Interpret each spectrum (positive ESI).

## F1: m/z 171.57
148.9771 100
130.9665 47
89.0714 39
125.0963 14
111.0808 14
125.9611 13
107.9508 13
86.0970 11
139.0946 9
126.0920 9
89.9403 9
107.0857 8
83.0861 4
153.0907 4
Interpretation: Unassigned. RT = 3.2 min

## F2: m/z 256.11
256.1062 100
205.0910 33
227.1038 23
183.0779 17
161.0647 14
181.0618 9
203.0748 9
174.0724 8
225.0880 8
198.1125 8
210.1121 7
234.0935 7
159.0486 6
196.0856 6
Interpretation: Unassigned. RT = 3.2 min

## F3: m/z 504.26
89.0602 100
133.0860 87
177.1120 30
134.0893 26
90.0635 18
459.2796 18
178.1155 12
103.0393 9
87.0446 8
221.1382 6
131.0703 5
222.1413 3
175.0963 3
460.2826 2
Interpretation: Low-mass fragments fit 103.0393 C4H7O3+, 89.0602 C4H9O2+, 87.0446 C4H7O2+. Commonly read as 89.0602 (polyethylene glycol unit), though other structures fit. RT = 3.2 min

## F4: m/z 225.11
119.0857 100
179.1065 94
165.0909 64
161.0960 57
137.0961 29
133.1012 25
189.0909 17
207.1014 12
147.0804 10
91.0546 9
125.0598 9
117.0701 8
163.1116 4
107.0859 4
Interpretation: Unknown. RT = 3.2 min

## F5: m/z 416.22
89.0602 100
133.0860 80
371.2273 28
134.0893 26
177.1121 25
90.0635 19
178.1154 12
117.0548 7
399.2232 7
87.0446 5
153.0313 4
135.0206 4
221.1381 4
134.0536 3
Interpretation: Low-mass fragments fit 117.0548 C5H9O3+, 89.0602 C4H9O2+. Commonly read as 89.0602 (polyethylene glycol unit), though other structures fit. RT = 3.3 min

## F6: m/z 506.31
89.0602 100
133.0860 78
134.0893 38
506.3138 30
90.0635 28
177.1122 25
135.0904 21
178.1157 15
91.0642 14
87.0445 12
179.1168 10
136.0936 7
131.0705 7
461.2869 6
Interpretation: Low-mass fragments fit 131.0705 C6H11O3+, 89.0602 C4H9O2+, 87.0445 C4H7O2+. Commonly read as 89.0602 (polyethylene glycol unit), though other structures fit. RT = 3.3 min

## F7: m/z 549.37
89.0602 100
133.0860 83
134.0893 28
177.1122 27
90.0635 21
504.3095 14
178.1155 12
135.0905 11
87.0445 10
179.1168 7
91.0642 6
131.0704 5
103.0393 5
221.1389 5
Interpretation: Low-mass fragments fit 89.0602 C4H9O2+, 87.0445 C4H7O2+. Commonly read as 89.0602 (polyethylene glycol unit), though other structures fit. RT = 3.3 min

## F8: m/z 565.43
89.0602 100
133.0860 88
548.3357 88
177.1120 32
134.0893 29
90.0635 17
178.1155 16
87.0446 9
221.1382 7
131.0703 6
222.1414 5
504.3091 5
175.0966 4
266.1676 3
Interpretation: Low-mass fragments fit 131.0703 C6H11O3+, 89.0602 C4H9O2+, 87.0446 C4H7O2+. Commonly read as 89.0602 (polyethylene glycol unit), though other structures fit. RT = 3.3 min

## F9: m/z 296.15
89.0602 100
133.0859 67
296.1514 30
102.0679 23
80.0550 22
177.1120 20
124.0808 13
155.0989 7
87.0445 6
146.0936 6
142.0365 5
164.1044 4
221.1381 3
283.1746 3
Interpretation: Low-mass fragments fit 89.0602 C4H9O2+, 87.0445 C4H7O2+. Commonly read as 89.0602 (polyethylene glycol unit), though other structures fit. RT = 3.3 min

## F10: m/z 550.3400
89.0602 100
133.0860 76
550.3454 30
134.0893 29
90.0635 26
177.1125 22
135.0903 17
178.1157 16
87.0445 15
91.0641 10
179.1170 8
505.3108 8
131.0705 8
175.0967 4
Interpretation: Low-mass fragments fit 131.0705 C6H11O3+, 89.0602 C4H9O2+, 87.0445 C4H7O2+. Commonly read as 89.0602 (polyethylene glycol unit), though other structures fit. RT = 3.3 min

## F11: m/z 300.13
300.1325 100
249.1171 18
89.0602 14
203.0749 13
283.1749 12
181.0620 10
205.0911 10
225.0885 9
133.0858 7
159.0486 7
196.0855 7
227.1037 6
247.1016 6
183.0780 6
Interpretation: Low-mass fragments fit 89.0602 C4H9O2+. Commonly read as 89.0602 (polyethylene glycol unit), though other structures fit. RT = 3.4 min

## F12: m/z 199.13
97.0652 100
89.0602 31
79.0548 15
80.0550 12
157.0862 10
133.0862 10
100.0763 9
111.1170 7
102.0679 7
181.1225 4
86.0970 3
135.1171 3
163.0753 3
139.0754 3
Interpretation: Low-mass fragments fit 89.0602 C4H9O2+. Commonly read as 89.0602 (polyethylene glycol unit), though other structures fit. RT = 3.4 min

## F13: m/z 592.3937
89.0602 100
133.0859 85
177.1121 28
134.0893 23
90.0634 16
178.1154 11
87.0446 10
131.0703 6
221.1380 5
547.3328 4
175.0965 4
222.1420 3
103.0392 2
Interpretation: Low-mass fragments fit 131.0703 C6H11O3+, 89.0602 C4H9O2+, 87.0446 C4H7O2+. Commonly read as 89.0602 (polyethylene glycol unit), though other structures fit. RT = 3.4 min

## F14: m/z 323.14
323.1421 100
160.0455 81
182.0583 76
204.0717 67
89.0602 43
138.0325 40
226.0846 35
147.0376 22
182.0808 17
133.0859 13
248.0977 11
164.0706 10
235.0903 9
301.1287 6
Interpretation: Low-mass fragments fit 89.0602 C4H9O2+. Commonly read as 89.0602 (polyethylene glycol unit), though other structures fit. RT = 3.4 min

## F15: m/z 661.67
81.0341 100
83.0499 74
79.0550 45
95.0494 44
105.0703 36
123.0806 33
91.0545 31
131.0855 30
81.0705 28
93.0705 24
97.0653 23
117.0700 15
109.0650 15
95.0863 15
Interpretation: Low-mass fragments fit 131.0855 C10H11+, 123.0806 C8H11O+, 117.0700 C9H9+, 109.0650 C7H9O+, 105.0703 C8H9+, 97.0653 C6H9O+, 95.0863 C7H11+, 95.0494 C6H7O+, 93.0705 C7H9+, 91.0545 C7H7+, 83.0499 C5H7O+, 81.0705 C6H9+, 81.0341 C5H5O+, 79.0550 C6H7+. Commonly read as 91.0545 (benzyl or tropylium), though other structures fit. RT = 3.5 min

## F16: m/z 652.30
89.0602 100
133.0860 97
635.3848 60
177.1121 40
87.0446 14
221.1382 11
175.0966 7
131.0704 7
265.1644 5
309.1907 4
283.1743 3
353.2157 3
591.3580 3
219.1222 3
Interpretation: Low-mass fragments fit 131.0704 C6H11O3+, 89.0602 C4H9O2+, 87.0446 C4H7O2+. Commonly read as 89.0602 (polyethylene glycol unit), though other structures fit. RT = 3.5 min

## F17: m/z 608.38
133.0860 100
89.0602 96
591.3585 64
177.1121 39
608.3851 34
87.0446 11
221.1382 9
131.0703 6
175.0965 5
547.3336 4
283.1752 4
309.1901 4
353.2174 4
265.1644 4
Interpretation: Low-mass fragments fit 131.0703 C6H11O3+, 89.0602 C4H9O2+, 87.0446 C4H7O2+. Commonly read as 89.0602 (polyethylene glycol unit), though other structures fit. RT = 3.5 min

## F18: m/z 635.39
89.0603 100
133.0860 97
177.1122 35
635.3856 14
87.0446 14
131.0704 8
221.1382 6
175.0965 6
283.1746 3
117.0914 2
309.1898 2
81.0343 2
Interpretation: Low-mass fragments fit 131.0704 C6H11O3+, 89.0603 C4H9O2+, 87.0446 C4H7O2+. Commonly read as 89.0603 (polyethylene glycol unit), though other structures fit. RT = 3.5 min

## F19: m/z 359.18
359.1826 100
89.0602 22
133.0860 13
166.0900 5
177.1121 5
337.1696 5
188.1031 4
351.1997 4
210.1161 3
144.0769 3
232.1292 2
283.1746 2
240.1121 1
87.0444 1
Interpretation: Low-mass fragments fit 144.0769 C5H10N3O2+, 89.0602 C4H9O2+, 87.0444 C4H7O2+. Commonly read as 89.0602 (polyethylene glycol unit), though other structures fit. RT = 3.6 min

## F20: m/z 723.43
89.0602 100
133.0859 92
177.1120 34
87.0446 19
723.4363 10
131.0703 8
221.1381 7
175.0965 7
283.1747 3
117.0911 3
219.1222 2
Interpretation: Low-mass fragments fit 131.0703 C6H11O3+, 89.0602 C4H9O2+, 87.0446 C4H7O2+. Commonly read as 89.0602 (polyethylene glycol unit), though other structures fit. RT = 3.6 min

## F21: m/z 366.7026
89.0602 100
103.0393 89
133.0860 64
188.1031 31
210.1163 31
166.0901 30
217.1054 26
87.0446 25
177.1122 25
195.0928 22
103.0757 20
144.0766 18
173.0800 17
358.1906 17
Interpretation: Low-mass fragments fit 144.0766 C5H10N3O2+, 103.0757 C5H11O2+, 103.0393 C4H7O3+, 89.0602 C4H9O2+, 87.0446 C4H7O2+. Commonly read as 89.0602 (polyethylene glycol unit), though other structures fit. RT = 3.6 min

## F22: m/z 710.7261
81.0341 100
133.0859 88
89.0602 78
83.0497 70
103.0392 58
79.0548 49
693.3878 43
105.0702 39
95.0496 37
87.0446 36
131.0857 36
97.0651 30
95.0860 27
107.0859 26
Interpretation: Low-mass fragments fit 131.0857 C10H11+, 107.0859 C8H11+, 105.0702 C8H9+, 103.0392 C4H7O3+, 97.0651 C6H9O+, 95.0860 C7H11+, 95.0496 C6H7O+, 89.0602 C4H9O2+, 87.0446 C4H7O2+, 83.0497 C5H7O+, 81.0341 C5H5O+, 79.0548 C6H7+. Commonly read as 89.0602 (polyethylene glycol unit), though other structures fit. RT = 3.7 min

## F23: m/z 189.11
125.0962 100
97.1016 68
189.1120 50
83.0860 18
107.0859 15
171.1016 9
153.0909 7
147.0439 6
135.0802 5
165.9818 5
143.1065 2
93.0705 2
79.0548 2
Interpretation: Unknown. RT = 3.7 min

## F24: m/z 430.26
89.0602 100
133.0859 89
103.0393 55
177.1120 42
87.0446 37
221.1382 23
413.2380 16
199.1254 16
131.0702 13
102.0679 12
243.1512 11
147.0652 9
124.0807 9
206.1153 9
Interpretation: Low-mass fragments fit 103.0393 C4H7O3+, 89.0602 C4H9O2+, 87.0446 C4H7O2+. Commonly read as 89.0602 (polyethylene glycol unit), though other structures fit. RT = 3.7 min

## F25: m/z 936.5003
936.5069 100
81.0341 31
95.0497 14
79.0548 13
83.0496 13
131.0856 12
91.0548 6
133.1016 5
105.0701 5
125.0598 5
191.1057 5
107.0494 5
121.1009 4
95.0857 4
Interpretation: Low-mass fragments fit 131.0856 C10H11+, 125.0598 C7H9O2+, 121.1009 C9H13+, 107.0494 C7H7O+, 105.0701 C8H9+, 95.0857 C7H11+, 95.0497 C6H7O+, 91.0548 C7H7+, 83.0496 C5H7O+, 81.0341 C5H5O+, 79.0548 C6H7+. Commonly read as 91.0548 (benzyl or tropylium), though other structures fit. RT = 3.8 min

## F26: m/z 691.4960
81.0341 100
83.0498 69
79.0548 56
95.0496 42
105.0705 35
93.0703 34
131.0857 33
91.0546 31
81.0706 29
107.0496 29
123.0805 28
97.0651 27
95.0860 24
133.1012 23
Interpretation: Low-mass fragments fit 131.0857 C10H11+, 123.0805 C8H11O+, 107.0496 C7H7O+, 105.0705 C8H9+, 97.0651 C6H9O+, 95.0860 C7H11+, 95.0496 C6H7O+, 93.0703 C7H9+, 91.0546 C7H7+, 83.0498 C5H7O+, 81.0706 C6H9+, 81.0341 C5H5O+, 79.0548 C6H7+. Commonly read as 91.0546 (benzyl or tropylium), though other structures fit. RT = 3.8 min

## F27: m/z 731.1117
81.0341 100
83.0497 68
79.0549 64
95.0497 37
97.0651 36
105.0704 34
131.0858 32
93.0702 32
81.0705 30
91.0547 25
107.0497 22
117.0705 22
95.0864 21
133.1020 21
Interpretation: Low-mass fragments fit 131.0858 C10H11+, 117.0705 C9H9+, 107.0497 C7H7O+, 105.0704 C8H9+, 97.0651 C6H9O+, 95.0864 C7H11+, 95.0497 C6H7O+, 93.0702 C7H9+, 91.0547 C7H7+, 83.0497 C5H7O+, 81.0705 C6H9+, 81.0341 C5H5O+, 79.0549 C6H7+. Commonly read as 91.0547 (benzyl or tropylium), though other structures fit. RT = 3.9 min

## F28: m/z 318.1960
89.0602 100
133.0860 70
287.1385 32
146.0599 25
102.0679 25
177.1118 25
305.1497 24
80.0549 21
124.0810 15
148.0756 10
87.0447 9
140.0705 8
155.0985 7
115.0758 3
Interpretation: Low-mass fragments fit 89.0602 C4H9O2+, 87.0447 C4H7O2+. Commonly read as 89.0602 (polyethylene glycol unit), though other structures fit. RT = 3.9 min

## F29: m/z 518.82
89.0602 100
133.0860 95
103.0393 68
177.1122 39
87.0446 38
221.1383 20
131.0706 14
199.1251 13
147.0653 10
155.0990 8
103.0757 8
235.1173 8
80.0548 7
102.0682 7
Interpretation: Low-mass fragments fit 131.0706 C6H11O3+, 103.0757 C5H11O2+, 103.0393 C4H7O3+, 89.0602 C4H9O2+, 87.0446 C4H7O2+. Commonly read as 89.0602 (polyethylene glycol unit), though other structures fit. RT = 3.9 min

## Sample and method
Source: Homo sapiens
Instrument: Q Exactive
Method: Q Exactive
Material: feces
Study: AMG SeedGrant
Tags: fecal, American gut, uk gut
